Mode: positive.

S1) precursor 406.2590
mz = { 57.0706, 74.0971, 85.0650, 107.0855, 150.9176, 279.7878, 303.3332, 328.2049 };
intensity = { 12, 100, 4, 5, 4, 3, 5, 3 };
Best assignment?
Tentative formulas, best first: C23H36NO5+ 0.64. If C23H36NO5+: assigned ions: 107.0855 C8H11+, 74.0971 C4H12N+, 57.0706 C4H9+. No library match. Eluted at 492 s.

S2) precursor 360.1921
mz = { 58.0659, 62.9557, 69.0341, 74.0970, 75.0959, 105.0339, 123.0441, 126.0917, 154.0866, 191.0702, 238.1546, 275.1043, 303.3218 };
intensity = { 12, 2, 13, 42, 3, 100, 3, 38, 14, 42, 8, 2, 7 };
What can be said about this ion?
Tentative composition C19H26N3O4+. (p = 0.58). Eluted at 483 s.
Annotated peaks: 58.0659 C3H8N+ | 69.0341 C4H5O+ | 74.0970 C4H12N+ | 105.0339 C7H5O+ | 126.0917 C7H12NO+ | 154.0866 C8H12NO2+ | 191.0702 C11H11O3+

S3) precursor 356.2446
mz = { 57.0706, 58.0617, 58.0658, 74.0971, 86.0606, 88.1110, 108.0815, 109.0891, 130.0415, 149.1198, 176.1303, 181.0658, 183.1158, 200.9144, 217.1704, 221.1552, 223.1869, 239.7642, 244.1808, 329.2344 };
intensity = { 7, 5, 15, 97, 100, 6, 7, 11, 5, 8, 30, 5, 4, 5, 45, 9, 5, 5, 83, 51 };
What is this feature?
Neutral losses: HCN to 329.2344. Low-mass fragments fit 108.0815 C7H10N+, 86.0606 C4H8NO+, 74.0971 C4H12N+. Formula: undetermined. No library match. Eluted at 455 s.

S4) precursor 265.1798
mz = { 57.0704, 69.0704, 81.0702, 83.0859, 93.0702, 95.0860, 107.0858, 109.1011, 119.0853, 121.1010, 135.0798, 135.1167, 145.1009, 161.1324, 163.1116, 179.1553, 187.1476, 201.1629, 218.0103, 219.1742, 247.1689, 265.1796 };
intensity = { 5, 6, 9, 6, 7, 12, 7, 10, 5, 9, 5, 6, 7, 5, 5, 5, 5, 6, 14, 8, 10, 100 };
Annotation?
Ion formula C16H25O3+; adduct and structure open. (p = 0.98). Eluted at 493 s.
Annotated peaks: 57.0704 C4H9+ | 69.0704 C5H9+ | 81.0702 C6H9+ | 83.0859 C6H11+ | 93.0702 C7H9+ | 95.0860 C7H11+ | 107.0858 C8H11+ | 109.1011 C8H13+ | 119.0853 C9H11+ | 121.1010 C9H13+ | 135.1167 C10H15+ | 145.1009 C11H13+ | 161.1324 C12H17+ | 163.1116 C11H15O+ | 219.1742 C15H23O+ | 265.1796 C16H25O3+ precursor

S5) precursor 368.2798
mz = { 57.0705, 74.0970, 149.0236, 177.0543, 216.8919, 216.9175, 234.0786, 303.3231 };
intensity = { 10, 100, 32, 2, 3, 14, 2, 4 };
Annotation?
Tentative composition C21H38NO4+. (p = 0.85). Eluted at 490 s.
Annotated peaks: 57.0705 C4H9+ | 74.0970 C4H12N+ | 149.0236 C8H5O3+

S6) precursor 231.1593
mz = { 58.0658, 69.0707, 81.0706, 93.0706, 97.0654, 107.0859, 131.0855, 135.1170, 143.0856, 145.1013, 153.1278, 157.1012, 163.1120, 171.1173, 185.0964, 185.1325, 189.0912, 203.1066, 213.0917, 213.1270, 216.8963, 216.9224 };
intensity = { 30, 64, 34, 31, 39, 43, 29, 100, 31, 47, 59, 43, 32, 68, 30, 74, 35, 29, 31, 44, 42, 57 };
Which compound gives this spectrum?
C12H23O4+; most likely C12H22O4 as [M+H]+. No structure assigned. (p = 0.76). Eluted at 496 s.
Ranked candidates for C12H22O4 [M+H]+: Dodecanedioic acid, O=C(O)CCCCCCCCCCC(=O)O 0.15 | 11-methoxy-11-oxoundecanoic acid, COC(=O)CCCCCCCCCC(=O)O 0.04 | other 0.81
Annotated peaks: 69.0707 C5H9+ | 81.0706 C6H9+ | 93.0706 C7H9+ | 97.0654 C6H9O+ | 107.0859 C8H11+ | 131.0855 C10H11+ | 135.1170 C10H15+ | 143.0856 C11H11+ | 145.1013 C11H13+ | 153.1278 C10H17O+ | 163.1120 C11H15O+

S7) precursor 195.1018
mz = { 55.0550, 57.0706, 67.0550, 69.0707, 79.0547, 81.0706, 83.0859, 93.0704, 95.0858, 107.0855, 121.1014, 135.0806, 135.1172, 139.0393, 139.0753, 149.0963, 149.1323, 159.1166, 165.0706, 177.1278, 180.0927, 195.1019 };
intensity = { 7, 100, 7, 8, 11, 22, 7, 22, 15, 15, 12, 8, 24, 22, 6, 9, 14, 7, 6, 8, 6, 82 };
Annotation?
C11H15O3+; most likely C11H14O3 as [M+H]+. No structure assigned. (p = 0.90). Eluted at 458 s.
Annotated peaks: 55.0550 C4H7+ | 57.0706 C4H9+ | 67.0550 C5H7+ | 69.0707 C5H9+ | 79.0547 C6H7+ | 81.0706 C6H9+ | 83.0859 C6H11+ | 93.0704 C7H9+ | 95.0858 C7H11+ | 107.0855 C8H11+ | 121.1014 C9H13+ | 135.0806 C9H11O+ | 139.0393 C7H7O3+ | 139.0753 C8H11O2+ | 149.0963 C10H13O+ | 195.1019 C11H15O3+ precursor

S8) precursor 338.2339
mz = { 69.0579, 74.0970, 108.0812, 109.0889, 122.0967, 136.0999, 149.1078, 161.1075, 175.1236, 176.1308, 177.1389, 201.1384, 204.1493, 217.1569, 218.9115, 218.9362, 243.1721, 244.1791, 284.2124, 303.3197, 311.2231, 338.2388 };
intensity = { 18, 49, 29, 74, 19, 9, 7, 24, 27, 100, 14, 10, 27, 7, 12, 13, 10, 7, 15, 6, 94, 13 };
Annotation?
Neutral losses: HCN to 311.2231. Low-mass fragments fit 161.1075 C10H13N2+, 149.1078 C9H13N2+, 122.0967 C8H12N+, 108.0812 C7H10N+, 74.0970 C4H12N+. Formula: undetermined. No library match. Eluted at 487 s.

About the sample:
Source given for the study: environmental samples
MS platform: Q Exactive HF
Preparation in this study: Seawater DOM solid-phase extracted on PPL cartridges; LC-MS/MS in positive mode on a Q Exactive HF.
Study design: Dissolved organic matter extracted from seawater by PPL solid-phase extraction was profiled by untargeted LC-MS/MS in positive mode. Samples include ocean casts and shipboard incubation experiments (E1-E3) with time zero and final or later time points.
Sample: extract: PPL solid-phase extraction; method: LC-MS/MS positive mode, Q Exactive HF; setting: ocean cast 43; material: seawater dissolved organic matter
Study: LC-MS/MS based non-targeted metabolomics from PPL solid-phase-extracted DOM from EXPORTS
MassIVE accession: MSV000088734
